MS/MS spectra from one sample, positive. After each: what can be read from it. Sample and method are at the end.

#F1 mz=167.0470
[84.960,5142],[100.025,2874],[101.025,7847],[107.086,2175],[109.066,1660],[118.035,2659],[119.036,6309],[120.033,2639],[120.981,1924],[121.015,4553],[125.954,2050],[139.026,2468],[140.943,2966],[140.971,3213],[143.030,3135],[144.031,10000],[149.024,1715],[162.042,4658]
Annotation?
Tentative composition C5H12O4P+. This ion alone may not settle the call. Much of the strong signal is not assigned to this ion. The spectrum may be mixed. Observed at 17.2 min. CE 35.

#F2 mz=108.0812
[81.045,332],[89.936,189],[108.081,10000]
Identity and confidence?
Tentative composition C7H10N+. Possibly formed in the source. Observed at 17.2 min. CE 35.

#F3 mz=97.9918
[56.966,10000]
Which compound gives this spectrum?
Likely inorganic or metal-containing ion. This scan alone may not settle the call. Estimated probability 0.78. Observed at 17.2 min. CE 35.

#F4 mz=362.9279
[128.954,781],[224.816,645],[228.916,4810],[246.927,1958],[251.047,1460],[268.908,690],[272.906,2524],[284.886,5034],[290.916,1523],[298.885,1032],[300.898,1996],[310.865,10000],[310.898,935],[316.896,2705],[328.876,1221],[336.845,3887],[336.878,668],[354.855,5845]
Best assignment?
Likely inorganic or metal-containing ion. Estimated probability 0.80. Observed at 17.2 min. CE 35.

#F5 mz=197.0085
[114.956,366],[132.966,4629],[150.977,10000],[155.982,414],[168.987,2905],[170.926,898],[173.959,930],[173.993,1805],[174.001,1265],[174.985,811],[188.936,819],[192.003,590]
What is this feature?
Likely inorganic or metal-containing ion. Estimated probability 0.80. Observed at 17.3 min. CE 35.

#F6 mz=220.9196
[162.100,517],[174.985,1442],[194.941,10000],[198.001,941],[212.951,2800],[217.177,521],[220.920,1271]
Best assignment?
Likely inorganic or metal-containing ion. Estimated probability 0.80. Observed at 17.3 min. CE 35.

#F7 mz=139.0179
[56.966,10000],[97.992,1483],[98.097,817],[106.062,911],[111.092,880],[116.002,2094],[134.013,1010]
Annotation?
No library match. No confident formula. Observed at 17.3 min. CE 35.

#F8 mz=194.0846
[58.066,577] C3H8N+,[71.074,548],[72.082,6479] C4H10N+,[123.011,2177] C3H7O3S+ (loss of C4H9N),[135.044,2061],[141.022,405],[147.081,464],[194.085,10000] C7H16NO3S+ (precursor)
Identity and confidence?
Tentative composition C7H16NO3S+. Estimated probability 0.77. Observed at 17.3 min. CE 35.

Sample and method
Acquired on: Q Exactive
Study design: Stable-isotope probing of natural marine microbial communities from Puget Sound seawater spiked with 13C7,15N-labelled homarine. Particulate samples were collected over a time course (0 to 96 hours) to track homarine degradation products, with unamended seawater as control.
Run details: method: HILIC positive mode DDA; material: marine particulate matter on filter; treatment: 13C7,15N-labelled homarine; time: 12 hours; latitude and longitude as deposited: 48.15 N, 123.01 W; setting: Puget Sound seawater, 8 m depth, summer; dose: 90 nM
Dataset: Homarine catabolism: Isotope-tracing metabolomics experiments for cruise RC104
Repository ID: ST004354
